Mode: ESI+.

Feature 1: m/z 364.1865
217.082	100	C8H13N2O5+ (loss of C10H13N)
120.081	86	C8H10N+
235.144	78	C13H19N2O2+ (loss of C5H7NO3)
171.077	73	C7H11N2O3+ (loss of C11H15NO2)
149.107	68	C9H13N2+
87.044	48	C4H7O2+
200.055	29	C8H10NO5+ (loss of C10H16N2)
364.186	10	C18H26N3O5+ (precursor)
84.081	7	C5H10N+
126.091	7	C7H12NO+
130.050	5	C5H8NO3+
278.151	4
84.045	3
-> Tentative composition C18H26N3O5+. RT = 1.8 min

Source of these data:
Sample origin: Amycolatopsis japonicum
Instrument: Orbitrap ID-X
Preparation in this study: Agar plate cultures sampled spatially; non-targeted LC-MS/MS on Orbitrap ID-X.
Setting: agar plate
Genotype: EDDS gene deletion mutant
Data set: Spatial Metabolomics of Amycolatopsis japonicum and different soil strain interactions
